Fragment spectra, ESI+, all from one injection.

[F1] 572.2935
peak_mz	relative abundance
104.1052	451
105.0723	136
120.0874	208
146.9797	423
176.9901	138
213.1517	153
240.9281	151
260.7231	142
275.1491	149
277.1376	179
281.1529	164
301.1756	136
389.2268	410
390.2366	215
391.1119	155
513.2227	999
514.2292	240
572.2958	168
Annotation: Ion C26H48NNaO9P+, likely [M+Na]+ of C26H48NO9P; structure open. Class: Glycerophospholipids. Another ion of the same compound would help confirm this. Confidence 0.81. Elutes at 5.1 min.
Fragment ions: 572.2958 C26H48NNaO9P+ (precursor) | 513.2227 C23H39NaO9P+ (C3H9N lost) | 391.1119 C14H25NaO9P+

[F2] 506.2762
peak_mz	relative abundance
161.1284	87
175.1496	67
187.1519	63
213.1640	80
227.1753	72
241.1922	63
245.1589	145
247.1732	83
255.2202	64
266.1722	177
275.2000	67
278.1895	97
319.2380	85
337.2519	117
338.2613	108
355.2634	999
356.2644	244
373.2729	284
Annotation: Ion C24H44NO8S+, likely [M+NH4]+ of C24H40O8S; structure open. Elutes at 4.7 min.

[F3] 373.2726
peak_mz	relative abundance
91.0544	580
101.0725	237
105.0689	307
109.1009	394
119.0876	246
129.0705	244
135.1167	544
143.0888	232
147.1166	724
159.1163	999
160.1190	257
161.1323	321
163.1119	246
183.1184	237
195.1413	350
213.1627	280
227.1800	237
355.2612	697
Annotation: Tentative composition C24H37O3+. Class: Steroids and steroid derivatives. Confidence 0.86. Elutes at 4.9 min.
Fragment ions: 355.2612 C24H35O2+ (H2O lost) | 227.1800 C17H23+ | 213.1627 C16H21+ | 183.1184 C14H15+ | 163.1119 C11H15O+ | 161.1323 C12H17+ | 159.1163 C12H15+ | 147.1166 C11H15+ | 135.1167 C10H15+ | 129.0705 C10H9+ | 109.1009 C8H13+ | 105.0689 C8H9+ | 91.0544 C7H7+

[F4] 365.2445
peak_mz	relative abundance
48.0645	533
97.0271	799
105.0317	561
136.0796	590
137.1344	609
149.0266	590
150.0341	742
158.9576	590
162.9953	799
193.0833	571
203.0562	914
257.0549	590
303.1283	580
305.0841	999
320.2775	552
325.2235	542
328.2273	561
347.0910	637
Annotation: Ion formula C23H34NaO2+; adduct and structure open. Another ion of the same compound would help confirm this. Elutes at 8.9 min.

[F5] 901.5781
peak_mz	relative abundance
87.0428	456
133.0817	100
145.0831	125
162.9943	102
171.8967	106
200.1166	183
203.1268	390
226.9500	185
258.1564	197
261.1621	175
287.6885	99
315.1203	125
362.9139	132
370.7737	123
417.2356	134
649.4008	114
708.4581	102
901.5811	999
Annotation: Small ions: 87.0428 C4H7O2+. Elutes at 10.6 min.

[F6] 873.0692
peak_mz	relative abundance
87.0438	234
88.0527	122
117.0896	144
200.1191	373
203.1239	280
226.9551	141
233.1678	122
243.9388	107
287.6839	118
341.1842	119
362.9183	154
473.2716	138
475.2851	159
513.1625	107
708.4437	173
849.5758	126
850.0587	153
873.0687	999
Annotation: Small ions: 87.0438 C4H7O2+. Elutes at 10.5 min.

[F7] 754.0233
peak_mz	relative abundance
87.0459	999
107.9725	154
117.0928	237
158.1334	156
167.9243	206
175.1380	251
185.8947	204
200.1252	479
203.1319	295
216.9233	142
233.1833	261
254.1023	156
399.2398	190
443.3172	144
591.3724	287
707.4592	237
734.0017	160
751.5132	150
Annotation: Small ions: 117.0928 C6H13O2+, 87.0459 C4H7O2+. Elutes at 9.7 min.

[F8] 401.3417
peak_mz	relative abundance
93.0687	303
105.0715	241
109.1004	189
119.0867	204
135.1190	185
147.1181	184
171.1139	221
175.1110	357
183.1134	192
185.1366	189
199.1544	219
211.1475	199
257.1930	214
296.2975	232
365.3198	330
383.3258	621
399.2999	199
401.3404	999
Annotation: Ion formula C27H45O2+; adduct and structure open. Elutes at 9.2 min.

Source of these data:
Organism: Homo sapiens
MS platform: maXis
Sample metadata: method: RPLC positive mode, maXis impact HD; material: breast milk
Project: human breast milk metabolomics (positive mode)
